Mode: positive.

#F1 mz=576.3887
> 25 %: 192.123 [C8H18NO4+]; 104.107 [C5H14NO+]; 248.149 [C11H22NO5+] | 5–25 %: 93.070 [C7H9+]; 385.274 [C25H37O3+]; 91.054 [C7H7+]; 79.054 [C6H7+]; 119.085 [C9H11+]; 105.070 [C8H9+]; 131.086 [C10H11+]; 107.085 [C8H11+]; 95.085 [C7H11+]; 81.070 [C6H9+]; 145.101 [C11H13+]; 67.054 [C5H7+]; 133.101 [C10H13+]; 117.070 [C9H9+]; 132.102 [C6H14NO2+]; 413.268 [C26H37O4+]; 193.126; 121.101 [C9H13+]; 73.028 [C3H5O2+]
Best ion formula, uncertain: C33H54NO7+. (p = 0.82). Eluted at 17.1 min.

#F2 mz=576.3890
> 25 %: 192.123 [C8H18NO4+]; 104.107 [C5H14NO+]; 248.149 [C11H22NO5+] | 5–25 %: 385.274 [C25H37O3+]; 91.054 [C7H7+]; 93.070 [C7H9+]; 79.054 [C6H7+]; 105.070 [C8H9+]; 119.085 [C9H11+]; 131.086 [C10H11+]; 95.085 [C7H11+]; 67.054 [C5H7+]; 107.085 [C8H11+]; 81.070 [C6H9+]; 117.070 [C9H9+]; 133.101 [C10H13+]; 132.102 [C6H14NO2+]; 193.127; 145.101 [C11H13+]; 413.269 [C26H37O4+]; 386.277; 121.101 [C9H13+]
Best ion formula, uncertain: C33H54NO7+. (p = 0.82). Eluted at 17.2 min.

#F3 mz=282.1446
> 25 %: 236.103 [C11H14N3O3+ (C2H6O lost)] | 5–25 %: 208.072 [C9H10N3O3+ (C4H10O lost)]; 190.061; 218.092 [C11H12N3O2+ (C2H8O2 lost)] | ≤ 5 %: 282.147 [C13H20N3O4+ (precursor)]
Tentatively CCOC(=O)C(=CNc1cc(C)nn1C)C(=O)OCC (C13H19N3O4, [M+H]+). (p = 0.52). Eluted at 17.3 min.
Candidates for C13H19N3O4 [M+H]+, with the chance of each: 0.52 CCOC(=O)C(=CNc1cc(C)nn1C)C(=O)OCC | 0.06 CCOC(=O)C(=CNc1ccnn1CC)C(=O)OCC | 0.05 CCOC(=O)Nc1cc(NC(=O)OCC)c(C)nc1C | 0.37 not listed

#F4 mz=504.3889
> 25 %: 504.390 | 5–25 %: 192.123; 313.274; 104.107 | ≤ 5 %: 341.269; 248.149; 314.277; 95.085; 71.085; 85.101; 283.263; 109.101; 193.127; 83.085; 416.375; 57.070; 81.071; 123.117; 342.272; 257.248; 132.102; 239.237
Ranked ion formulas (unconfirmed): C27H54NO7+, score 0.79. Under C27H54NO7+: peaks explained: 341.269 C20H37O4+, 313.274 C19H37O3+, 283.263 C18H35O2+, 257.248 C16H33O2+, 248.149 C11H22NO5+, 239.237 C16H31O+, 192.123 C8H18NO4+, 123.117 C9H15+, 109.101 C8H13+, 95.085 C7H11+, 85.101 C6H13+, 83.085 C6H11+, 81.071 C6H9+, 71.085 C5H11+, 57.070 C4H9+. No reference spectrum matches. Eluted at 17.6 min.

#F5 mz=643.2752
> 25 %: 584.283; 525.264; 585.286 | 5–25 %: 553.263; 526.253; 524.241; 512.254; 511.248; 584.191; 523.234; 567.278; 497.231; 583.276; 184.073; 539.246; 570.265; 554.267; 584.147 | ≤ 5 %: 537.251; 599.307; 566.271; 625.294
Best ion formula, uncertain: C35H39N4O8+. A better scan would help confirm this. Eluted at 17.6 min.

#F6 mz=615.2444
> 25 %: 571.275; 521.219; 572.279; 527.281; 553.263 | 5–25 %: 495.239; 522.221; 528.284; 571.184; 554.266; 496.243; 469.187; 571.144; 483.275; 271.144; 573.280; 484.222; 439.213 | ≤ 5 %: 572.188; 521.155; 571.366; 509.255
Composition C33H35N4O8+; not identified further. A better scan would help confirm this. Much of the strong signal is not assigned to this ion. Eluted at 17.7 min.

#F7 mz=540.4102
> 25 %: 57.033 [C3H5O+]; 157.122 [C9H17O2+]; 115.075 [C6H11O2+]; 99.080 [C6H11O+]; 59.049 [C3H7O+]; 81.070 [C6H9+] | 5–25 %: 97.065 [C6H9O+]; 117.091 [C6H13O2+]; 104.107; 481.269; 184.072 [C9H12O4+•]; 69.069 [C5H9+]; 101.096 [C6H13O+]; 509.264; 211.215
Ion C27H58NO9+, likely [M+NH4]+ of C27H54O9; structure open. Likely class: Organooxygen compounds. (p = 0.90). Eluted at 17.8 min.
Candidates for C27H54O9 [M+NH4]+, with the chance of each: 0.19 C=CCOCC(C)OCC(C)OCC(C)OCC(C)OCC(C)OCC(C)OCC(C)OCC(C)O (in silico) | 0.03 C=CCOC(C)COC(C)COC(C)COC(C)COC(C)COC(C)COC(C)COC(C)CO (in silico) | 0.78 not listed

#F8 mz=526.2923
> 25 %: 86.096 [C5H12N+]; 125.000 [C2H6O4P+]; 181.026 [C5H10O5P+]; 163.015 [C5H8O4P+] | 5–25 %: 184.073 [C5H15NO4P+]; 91.054 [C7H7+]; 235.037 [C8H12O6P+]; 119.086 [C9H11+]; 71.073; 105.070 [C8H9+]; 95.085 [C7H11+]; 93.070 [C7H9+]; 133.101 [C10H13+]; 81.070 [C6H9+]; 79.054 [C6H7+]; 131.085 [C10H11+] | ≤ 5 %: 67.054 [C5H7+]; 98.984 [H4O4P+]; 107.086 [C8H11+]; 121.101; 145.101; 203.179
Best ion formula, uncertain: C27H45NO7P+. Likely class: Glycerophospholipids. (p = 0.78). Eluted at 17.9 min.

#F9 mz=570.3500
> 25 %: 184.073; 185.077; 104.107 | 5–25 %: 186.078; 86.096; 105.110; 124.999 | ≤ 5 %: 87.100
Small ions: 104.107 C5H14NO+, 86.096 C5H12N+. Commonly read as 104.107 (choline), though other structures fit. No formula scored well. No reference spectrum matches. Eluted at 17.9 min.

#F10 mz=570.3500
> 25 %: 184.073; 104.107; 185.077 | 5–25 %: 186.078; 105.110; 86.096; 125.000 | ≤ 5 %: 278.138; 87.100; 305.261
Small ions: 104.107 C5H14NO+, 86.096 C5H12N+. Commonly read as 104.107 (choline), though other structures fit. No formula scored well. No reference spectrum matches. Eluted at 17.9 min.

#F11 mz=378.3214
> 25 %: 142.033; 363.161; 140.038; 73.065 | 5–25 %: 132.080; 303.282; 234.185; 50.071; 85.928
Composition C20H44NO5+; not identified further. A better scan would help confirm this. Eluted at 18.0 min.

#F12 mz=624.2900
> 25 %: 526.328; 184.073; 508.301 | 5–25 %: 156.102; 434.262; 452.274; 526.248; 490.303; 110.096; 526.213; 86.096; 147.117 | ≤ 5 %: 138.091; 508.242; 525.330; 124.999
Small ions: 156.102 C8H14NO2+, 147.117 C11H15+, 110.096 C7H12N+, 86.096 C5H12N+. No formula scored well. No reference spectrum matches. Eluted at 18.1 min.

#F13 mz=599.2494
> 25 %: 537.249 [C32H33N4O4+ (CH2O3 lost)]; 555.260 [C32H35N4O5+ (CO2 lost)]; 506.231; 486.226 [C30H32NO5+] | 5–25 %: 526.235; 571.272; 539.242 [C32H33N3O5+•]; 509.256; 477.230 [C32H31NO3+•]; 538.254; 511.281; 495.245; 404.198; 527.271; 550.219; 556.279; 555.192; 537.183; 451.257; 476.229; 467.251; 553.258
Ion C33H35N4O7+, likely [M+H]+ of C33H34N4O7; structure open. (p = 0.75). Eluted at 18.4 min.

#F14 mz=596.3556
> 25 %: 184.073 [C5H15NO4P+] | 5–25 %: 86.096 [C5H12N+]; 124.999 [C2H6O4P+] | ≤ 5 %: 219.957; 145.909; 116.040; 151.195; 539.631; 203.062; 392.848; 177.894; 373.077; 172.917; 344.224; 64.903; 75.069; 446.340
Best ion formula, uncertain: C28H55NO10P+. A better scan would help confirm this. (p = 0.77). Eluted at 18.6 min.

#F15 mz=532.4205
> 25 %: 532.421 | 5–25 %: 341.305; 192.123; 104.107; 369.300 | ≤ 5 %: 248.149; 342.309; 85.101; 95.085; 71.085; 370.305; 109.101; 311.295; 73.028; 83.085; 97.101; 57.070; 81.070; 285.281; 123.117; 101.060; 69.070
Ranked ion formulas (unconfirmed): C29H58NO7+, score 0.78. Under C29H58NO7+: fragment formulas: 369.300 C22H41O4+, 341.305 C21H41O3+, 311.295 C20H39O2+, 248.149 C11H22NO5+, 192.123 C8H18NO4+, 123.117 C9H15+, 109.101 C8H13+, 101.060 C5H9O2+, 97.101 C7H13+, 95.085 C7H11+, 85.101 C6H13+, 83.085 C6H11+, 81.070 C6H9+, 73.028 C3H5O2+, 71.085 C5H11+, 69.070 C5H9+, 57.070 C4H9+. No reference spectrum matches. Eluted at 18.6 min.

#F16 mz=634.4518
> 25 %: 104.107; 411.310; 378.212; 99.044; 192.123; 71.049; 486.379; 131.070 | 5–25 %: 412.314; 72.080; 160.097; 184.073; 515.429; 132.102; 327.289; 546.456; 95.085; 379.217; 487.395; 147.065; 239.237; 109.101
Ranked ion formulas (unconfirmed): C33H64NO10+, score 0.67. Under C33H64NO10+: fragment formulas: 515.429 C30H59O6+, 486.379 C27H52NO6+, 411.310 C24H43O5+, 378.212 C17H32NO8+, 327.289 C20H39O3+, 239.237 C16H31O+, 192.123 C8H18NO4+, 160.097 C7H14NO3+, 147.065 C6H11O4+, 131.070 C6H11O3+, 109.101 C8H13+, 99.044 C5H7O2+, 95.085 C7H11+, 71.049 C4H7O+. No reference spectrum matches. Eluted at 18.6 min.

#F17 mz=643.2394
> 25 %: 556.248; 511.238; 484.209; 521.218; 483.202; 557.252; 512.240 [C30H32N4O4+•]; 539.229 [C31H31N4O5+]; 469.187 [C27H25N4O4+]; 522.224 [C28H32N3O7+]; 583.239 | 5–25 %: 470.192 [C24H28N3O7+]; 510.203; 555.241; 565.227; 495.240; 297.124 [C17H17N2O3+]; 540.234; 584.243; 104.107 [C5H14NO+]; 541.226; 527.208 [C33H27N4O3+]
Ion C34H35N4O9+, likely [M+H]+ of C34H34N4O9; structure open. A better scan would help confirm this. (p = 0.75). Eluted at 18.7 min.

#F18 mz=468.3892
> 25 %: 89.059; 133.086 | 5–25 %: 177.112; 107.070 [C4H11O3+]; 283.175 [C12H27O7+]; 239.149 [C10H23O6+] | ≤ 5 %: 85.102 [C6H13+]; 151.097 [C6H15O4+]; 71.086; 195.123; 184.074
Ion C24H54NO7+, likely [M+NH4]+ of C24H50O7; structure open. Likely class: Organooxygen compounds. (p = 0.83). Eluted at 19.1 min.
Candidates for C24H50O7 [M+NH4]+, with the chance of each: 0.38 Hexaethylene glycol monododecyl ether, CCCCCCCCCCCCOCCOCCOCCOCCOCCOCCO | 0.05 CCCCCCCCCCC(C)OCCOCCOCCOCCOCCOCCO (in silico) | 0.57 not listed

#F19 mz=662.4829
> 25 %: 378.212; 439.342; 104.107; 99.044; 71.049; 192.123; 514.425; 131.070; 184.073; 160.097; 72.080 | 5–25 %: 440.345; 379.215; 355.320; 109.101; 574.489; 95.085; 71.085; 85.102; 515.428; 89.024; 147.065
Ranked ion formulas (unconfirmed): C35H68NO10+, score 0.71. Under C35H68NO10+: peaks explained: 514.425 C33H56NO3+, 439.342 C26H47O5+, 378.212 C17H32NO8+, 355.320 C22H43O3+, 192.123 C8H18NO4+, 160.097 C7H14NO3+, 147.065 C6H11O4+, 131.070 C6H11O3+, 109.101 C8H13+, 99.044 C5H7O2+, 95.085 C7H11+, 89.024 C3H5O3+, 85.102 C6H13+, 71.085 C5H11+, 71.049 C4H7O+. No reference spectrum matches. Eluted at 19.2 min.

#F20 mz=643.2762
> 25 %: 556.286; 539.281; 565.263; 507.239; 469.223; 511.284; 425.233; 583.276; 470.231; 512.278 [C33H38NO4+]; 426.241 | 5–25 %: 521.255 [C32H33N4O3+]; 455.209; 555.262 [C34H37NO6+•]; 525.266; 496.223 [C30H30N3O4+]; 541.261; 411.219; 527.245 [C34H31N4O2+]; 566.272; 557.274 [C32H37N4O5+ (C3H2O3 lost)]; 540.273 [C34H38NO5+]
Ion C35H39N4O8+, likely [M+H]+ of C35H38N4O8; structure open. A better scan would help confirm this. (p = 0.75). Eluted at 19.3 min.

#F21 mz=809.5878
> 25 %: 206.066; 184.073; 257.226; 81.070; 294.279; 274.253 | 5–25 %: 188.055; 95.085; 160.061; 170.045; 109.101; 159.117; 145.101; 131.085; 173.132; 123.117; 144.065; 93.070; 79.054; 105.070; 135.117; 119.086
Small ions: 173.132 C13H17+, 170.045 C7H8NO4+, 160.061 C6H10NO4+, 159.117 C12H15+, 145.101 C11H13+, 144.065 C6H10NO3+, 135.117 C10H15+, 131.085 C10H11+, 123.117 C9H15+, 119.086 C9H11+, 109.101 C8H13+, 105.070 C8H9+, 95.085 C7H11+, 93.070 C7H9+, 81.070 C6H9+, 79.054 C6H7+. No formula scored well. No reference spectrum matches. Eluted at 19.3 min.

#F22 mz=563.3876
> 25 %: 133.101 [C10H13+]; 157.101 [C12H13+]; 173.133 [C13H17+]; 209.132 [C16H17+]; 119.085 [C9H11+]; 121.101 [C9H13+]; 355.242 [C27H31+]; 221.132 [C17H17+]; 299.180 [C23H23+]; 171.117 [C13H15+]; 235.149; 145.101 [C11H13+]; 165.091 [C10H13O2+] | 5–25 %: 183.116 [C14H15+]; 159.117 [C12H15+]; 203.143 [C14H19O+]; 105.070 [C8H9+]; 273.164 [C21H21+]; 221.153 [C14H21O2+]; 207.138 [C13H19O2+]; 383.278; 169.101 [C13H13+]
Ion C40H51O2+, likely [M+H]+ of C40H50O2; structure open. Likely class: Prenol lipids. (p = 0.87). Eluted at 19.4 min.

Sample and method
Source given for the study: environmental samples
Mass spectrometer: Q Exactive
Preparation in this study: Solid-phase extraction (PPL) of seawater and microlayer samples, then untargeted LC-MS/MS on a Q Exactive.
Extract: solid-phase extraction (PPL)
Setting: seaspray mesocosm
Material: total organic matter
Study: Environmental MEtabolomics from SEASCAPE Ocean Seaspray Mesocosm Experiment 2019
